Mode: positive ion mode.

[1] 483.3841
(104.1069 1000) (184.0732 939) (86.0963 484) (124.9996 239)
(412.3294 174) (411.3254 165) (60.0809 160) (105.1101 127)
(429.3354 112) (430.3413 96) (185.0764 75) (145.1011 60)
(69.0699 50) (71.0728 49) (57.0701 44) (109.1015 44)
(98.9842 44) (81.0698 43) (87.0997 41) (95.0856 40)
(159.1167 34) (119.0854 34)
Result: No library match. Formula: undetermined. Fragments with one fitting formula: 145.1011 C11H13+, 104.1069 C5H14NO+, 86.0963 C5H12N+, 60.0809 C3H10N+. Possible markers: 104.1069 (choline). Observed at 438 s.

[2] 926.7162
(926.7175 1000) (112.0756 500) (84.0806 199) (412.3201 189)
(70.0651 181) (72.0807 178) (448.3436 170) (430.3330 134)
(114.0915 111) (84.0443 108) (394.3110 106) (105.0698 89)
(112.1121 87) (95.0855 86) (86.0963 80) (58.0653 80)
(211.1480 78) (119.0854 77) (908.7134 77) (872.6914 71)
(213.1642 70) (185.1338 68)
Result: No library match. Formula: undetermined. Fragments with one fitting formula: 119.0854 C9H11+, 114.0915 C6H12NO+, 112.1121 C7H14N+, 112.0756 C6H10NO+, 105.0698 C8H9+, 95.0855 C7H11+, 86.0963 C5H12N+, 84.0806 C5H10N+, 84.0443 C4H6NO+, 72.0807 C4H10N+, 70.0651 C4H8N+, 58.0653 C3H8N+. Possible markers: 86.0963 (leucine or isoleucine immonium), 84.0806 (lysine or pipecolate immonium), 84.0443 (glutamate or glutamine fragment). Observed at 363 s.

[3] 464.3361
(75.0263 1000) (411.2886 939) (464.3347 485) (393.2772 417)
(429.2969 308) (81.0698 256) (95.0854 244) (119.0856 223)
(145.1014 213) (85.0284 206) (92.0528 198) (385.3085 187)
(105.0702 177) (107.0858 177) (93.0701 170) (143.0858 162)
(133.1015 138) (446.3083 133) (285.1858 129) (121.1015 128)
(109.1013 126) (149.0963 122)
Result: Ion C27H46NO5+, likely [M+NH4]+ of C27H42O5; structure open. Class: Steroids and steroid derivatives. Confidence 0.94. Observed at 397 s.
Fragment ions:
- 464.3347 C27H46NO5+ (precursor)
- 411.2886 C27H39O3+ loss of 2 H2O + NH3
- 393.2772 C27H37O2+ loss of H9NO3
- 385.3085 C26H41O2+ loss of CH5NO3
- 149.0963 C10H13O+
- 145.1014 C11H13+
- 143.0858 C11H11+
- 133.1015 C10H13+
- 121.1015 C9H13+
- 119.0856 C9H11+
- 109.1013 C8H13+
- 107.0858 C8H11+
- 105.0702 C8H9+
- 95.0854 C7H11+
- 93.0701 C7H9+
- 85.0284 C4H5O2+
- 81.0698 C6H9+

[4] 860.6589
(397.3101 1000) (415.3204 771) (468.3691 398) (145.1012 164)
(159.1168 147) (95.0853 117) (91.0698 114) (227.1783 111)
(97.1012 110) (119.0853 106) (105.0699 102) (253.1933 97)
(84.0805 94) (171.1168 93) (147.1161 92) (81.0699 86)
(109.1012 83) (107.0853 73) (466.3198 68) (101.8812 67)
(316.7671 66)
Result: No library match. Formula: undetermined. Fragments with one fitting formula: 171.1168 C13H15+, 159.1168 C12H15+, 147.1161 C11H15+, 145.1012 C11H13+, 119.0853 C9H11+, 109.1012 C8H13+, 107.0853 C8H11+, 105.0699 C8H9+, 97.1012 C7H13+, 95.0853 C7H11+, 84.0805 C5H10N+, 81.0699 C6H9+. Observed at 418 s.

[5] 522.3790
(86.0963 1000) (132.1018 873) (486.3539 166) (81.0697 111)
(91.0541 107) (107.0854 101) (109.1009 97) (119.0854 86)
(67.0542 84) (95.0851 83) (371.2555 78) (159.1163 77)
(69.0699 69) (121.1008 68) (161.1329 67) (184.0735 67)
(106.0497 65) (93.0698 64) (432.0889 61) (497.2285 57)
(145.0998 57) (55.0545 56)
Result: Ion C30H52NO6+, likely [M+H]+ of C30H51NO6; structure open. This scan alone may not settle the call. Confidence 0.71. Observed at 413 s.
Fragment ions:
- 161.1329 C12H17+
- 159.1163 C12H15+
- 132.1018 C6H14NO2+
- 121.1008 C9H13+
- 119.0854 C9H11+
- 109.1009 C8H13+
- 107.0854 C8H11+
- 106.0497 C3H8NO3+
- 95.0851 C7H11+
- 93.0698 C7H9+
- 91.0541 C7H7+
- 86.0963 C5H12N+
- 81.0697 C6H9+
- 69.0699 C5H9+
- 67.0542 C5H7+
- 55.0545 C4H7+

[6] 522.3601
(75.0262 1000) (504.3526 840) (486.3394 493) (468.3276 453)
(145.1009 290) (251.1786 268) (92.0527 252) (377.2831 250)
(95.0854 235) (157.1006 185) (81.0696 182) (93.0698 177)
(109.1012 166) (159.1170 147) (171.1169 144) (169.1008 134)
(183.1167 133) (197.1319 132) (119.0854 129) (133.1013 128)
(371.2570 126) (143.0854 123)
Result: Tentative composition C30H52NO4S+. Confidence 0.59. Observed at 402 s.
Fragment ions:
- 486.3394 C30H48NO2S+ loss of 2 H2O
- 468.3276 C30H46NOS+ loss of 3 H2O
- 377.2831 C27H37O+ loss of C3H15NO3S
- 371.2570 C24H35O3+ loss of C6H17NOS
- 251.1786 C19H23+
- 197.1319 C15H17+
- 183.1167 C14H15+
- 171.1169 C13H15+
- 169.1008 C13H13+
- 159.1170 C12H15+
- 157.1006 C12H13+
- 145.1009 C11H13+
- 143.0854 C11H11+
- 133.1013 C10H13+
- 119.0854 C9H11+
- 109.1012 C8H13+
- 95.0854 C7H11+
- 93.0698 C7H9+
- 92.0527 C3H10NS+
- 81.0696 C6H9+
- 75.0262 C3H7S+

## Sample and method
Sample origin: Mus musculus
Acquired on: Q Exactive
Sample: material: cecum; extract: 70% methanol
Data set: BAAT knockout mouse metabolome
Keywords: Mouse, bile acid, BAAT
